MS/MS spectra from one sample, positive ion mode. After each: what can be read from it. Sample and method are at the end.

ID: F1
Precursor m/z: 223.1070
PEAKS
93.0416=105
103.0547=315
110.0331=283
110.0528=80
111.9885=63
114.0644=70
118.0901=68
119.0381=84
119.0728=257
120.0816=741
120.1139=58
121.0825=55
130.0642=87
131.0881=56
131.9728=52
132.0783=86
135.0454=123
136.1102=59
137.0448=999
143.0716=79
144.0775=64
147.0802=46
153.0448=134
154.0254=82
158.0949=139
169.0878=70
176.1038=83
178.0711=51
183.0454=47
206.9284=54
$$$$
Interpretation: The ion is C11H15N2O3+. A better scan would help confirm this. Eluted at 0.6 min.

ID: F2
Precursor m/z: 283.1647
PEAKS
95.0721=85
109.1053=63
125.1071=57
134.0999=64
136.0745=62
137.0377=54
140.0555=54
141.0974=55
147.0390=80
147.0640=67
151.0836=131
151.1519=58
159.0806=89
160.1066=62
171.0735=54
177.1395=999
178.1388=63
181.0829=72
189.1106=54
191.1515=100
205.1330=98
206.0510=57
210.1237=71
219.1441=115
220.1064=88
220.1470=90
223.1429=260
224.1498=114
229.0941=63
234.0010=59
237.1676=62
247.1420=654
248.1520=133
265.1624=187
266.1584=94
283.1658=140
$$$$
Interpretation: Tentative composition C14H23N2O4+. A better scan would help confirm this. Eluted at 2.7 min.

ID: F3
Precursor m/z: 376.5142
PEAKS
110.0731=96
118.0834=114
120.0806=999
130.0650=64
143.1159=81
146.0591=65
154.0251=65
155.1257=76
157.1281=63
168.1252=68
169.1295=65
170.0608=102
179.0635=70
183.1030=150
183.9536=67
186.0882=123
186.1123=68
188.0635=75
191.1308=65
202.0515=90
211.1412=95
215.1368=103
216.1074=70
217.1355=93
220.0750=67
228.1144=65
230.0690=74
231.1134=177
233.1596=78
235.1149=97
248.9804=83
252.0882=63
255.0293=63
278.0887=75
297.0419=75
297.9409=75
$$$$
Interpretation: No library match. No confident formula. By mass alone: 130.0650 C9H8N+, 120.0806 C8H10N+. Often a marker: 120.0806 (phenylalanine immonium); isomers are possible. Eluted at 3.4 min.

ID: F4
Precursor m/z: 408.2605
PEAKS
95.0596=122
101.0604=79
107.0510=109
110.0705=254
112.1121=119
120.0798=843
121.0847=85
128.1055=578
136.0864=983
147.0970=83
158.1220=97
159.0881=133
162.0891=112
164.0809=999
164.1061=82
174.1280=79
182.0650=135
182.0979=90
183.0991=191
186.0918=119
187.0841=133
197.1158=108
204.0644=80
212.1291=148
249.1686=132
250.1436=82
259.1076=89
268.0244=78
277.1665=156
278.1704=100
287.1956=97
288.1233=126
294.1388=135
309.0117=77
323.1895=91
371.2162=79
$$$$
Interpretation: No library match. No confident formula. By mass alone: 164.0809 C8H10N3O+, 136.0864 C7H10N3+, 112.1121 C7H14N+, 110.0705 C5H8N3+, 95.0596 C5H7N2+. Often a marker: 110.0705 (histidine immonium); isomers are possible. Eluted at 3.4 min.

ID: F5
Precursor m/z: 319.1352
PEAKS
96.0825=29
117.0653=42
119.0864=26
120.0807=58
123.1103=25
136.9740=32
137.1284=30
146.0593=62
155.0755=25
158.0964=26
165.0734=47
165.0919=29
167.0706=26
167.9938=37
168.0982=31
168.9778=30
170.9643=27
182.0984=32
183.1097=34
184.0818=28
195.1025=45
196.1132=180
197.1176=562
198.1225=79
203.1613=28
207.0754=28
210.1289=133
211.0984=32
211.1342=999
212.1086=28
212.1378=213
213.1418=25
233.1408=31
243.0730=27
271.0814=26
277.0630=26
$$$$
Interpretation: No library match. No confident formula. By mass alone: 146.0593 C9H8NO+. Eluted at 4.6 min.

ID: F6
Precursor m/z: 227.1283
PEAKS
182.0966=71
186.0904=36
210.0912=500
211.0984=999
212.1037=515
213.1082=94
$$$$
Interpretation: Tentative composition C12H19O4+. May be an in-source fragment. Eluted at 5.2 min.

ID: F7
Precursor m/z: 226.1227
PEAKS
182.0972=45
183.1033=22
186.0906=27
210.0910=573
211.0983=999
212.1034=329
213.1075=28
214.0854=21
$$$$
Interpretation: Tentative composition C15H16NO+. Estimated probability 0.70. Eluted at 5.2 min.
Peaks: m/z 211.0983 C14H13NO+•; m/z 210.0910 C14H12NO+ (CH4 lost)

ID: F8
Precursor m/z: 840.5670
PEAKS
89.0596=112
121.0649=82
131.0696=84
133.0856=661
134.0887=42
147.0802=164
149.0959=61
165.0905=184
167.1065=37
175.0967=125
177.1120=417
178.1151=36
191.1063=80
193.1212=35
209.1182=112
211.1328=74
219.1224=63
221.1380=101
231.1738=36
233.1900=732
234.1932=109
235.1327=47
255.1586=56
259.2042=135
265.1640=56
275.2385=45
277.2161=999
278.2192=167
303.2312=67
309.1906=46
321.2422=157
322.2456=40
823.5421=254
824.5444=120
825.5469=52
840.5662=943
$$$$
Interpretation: [M+NH4]+ of C42H78O15; a weak lead is Triton X-100.14, CC(C)(C)CC(C)(C)c1ccc(OCCOCCOCCOCCOCCOCCOCCOCCOCCOCCOCCOCCOCCOCCO)cc1 or something close to it. Estimated probability 0.50. Eluted at 6.6 min.
Peaks: m/z 840.5662 C42H82NO15+ precursor; m/z 823.5421 C42H79O15+ (NH3 lost); m/z 321.2422 C20H33O3+; m/z 309.1906 C14H29O7+; m/z 303.2312 C20H31O2+; m/z 277.2161 C18H29O2+; m/z 265.1640 C12H25O6+; m/z 259.2042 C18H27O+; m/z 255.1586 C14H23O4+; m/z 235.1327 C14H19O3+; m/z 233.1900 C16H25O+; m/z 221.1380 C10H21O5+; m/z 219.1224 C10H19O5+; m/z 211.1328 C12H19O3+; m/z 191.1063 C12H15O2+; m/z 177.1120 C8H17O4+; m/z 175.0967 C8H15O4+; m/z 165.0905 C10H13O2+; m/z 149.0959 C10H13O+; m/z 147.0802 C10H11O+; m/z 133.0856 C6H13O3+; m/z 131.0696 C6H11O3+; m/z 121.0649 C8H9O+; m/z 89.0596 C4H9O2+
Candidates for C42H78O15 [M+NH4]+, with the chance of each: Triton X-100.14, CC(C)(C)CC(C)(C)c1ccc(OCCOCCOCCOCCOCCOCCOCCOCCOCCOCCOCCOCCOCCOCCO)cc1: 0.37; CCCCCCCCc1ccc(OCCOCCOCCOCCOCCOCCOCCOCCOCCOCCOCCOCCOCCOCCO)cc1: 0.11; none of these: 0.52

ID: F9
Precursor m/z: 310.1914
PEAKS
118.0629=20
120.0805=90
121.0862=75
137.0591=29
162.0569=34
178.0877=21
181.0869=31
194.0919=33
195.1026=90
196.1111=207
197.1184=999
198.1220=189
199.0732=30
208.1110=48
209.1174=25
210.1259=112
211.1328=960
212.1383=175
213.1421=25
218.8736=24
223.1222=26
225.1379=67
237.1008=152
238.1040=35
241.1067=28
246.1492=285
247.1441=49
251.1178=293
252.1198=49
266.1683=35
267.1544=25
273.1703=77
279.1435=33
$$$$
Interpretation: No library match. No confident formula. Neutral losses: C3H9N to 251.1178. By mass alone: 121.0862 C5H13O3+, 120.0805 C8H10N+. Eluted at 7.0 min.

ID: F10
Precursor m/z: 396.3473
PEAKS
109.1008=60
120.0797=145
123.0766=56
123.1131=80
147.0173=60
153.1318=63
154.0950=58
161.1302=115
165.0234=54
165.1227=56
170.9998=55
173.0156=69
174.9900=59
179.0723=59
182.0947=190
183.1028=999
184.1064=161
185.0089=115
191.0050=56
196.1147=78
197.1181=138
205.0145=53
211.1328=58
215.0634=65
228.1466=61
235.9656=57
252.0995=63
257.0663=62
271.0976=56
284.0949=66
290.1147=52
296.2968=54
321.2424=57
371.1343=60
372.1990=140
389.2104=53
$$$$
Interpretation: The ion is C24H46NO3+. A better scan would help confirm this. Eluted at 7.2 min.

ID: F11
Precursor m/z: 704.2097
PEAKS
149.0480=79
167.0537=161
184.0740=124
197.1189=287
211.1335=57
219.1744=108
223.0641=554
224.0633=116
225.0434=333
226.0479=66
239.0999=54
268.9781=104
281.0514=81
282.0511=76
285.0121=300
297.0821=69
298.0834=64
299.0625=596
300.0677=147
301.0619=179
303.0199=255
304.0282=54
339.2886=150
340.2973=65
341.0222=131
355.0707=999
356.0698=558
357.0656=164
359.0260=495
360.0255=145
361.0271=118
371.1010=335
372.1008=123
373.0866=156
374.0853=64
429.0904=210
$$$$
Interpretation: Reads as siloxane background ion. Estimated probability 0.95. Eluted at 9.3 min.

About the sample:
Sample origin: Mus musculus
Mass spectrometer: impact
This injection: health: healthy; extract: methanol-water (1:1); method: C18 RP-UHPLC, Bruker Maxis Impact, positive ESI; material: caecum tissue
Project: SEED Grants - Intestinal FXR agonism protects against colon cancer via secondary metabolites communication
Tags: SEED Grants, Mouse, GNPS, Metabolomics
Repository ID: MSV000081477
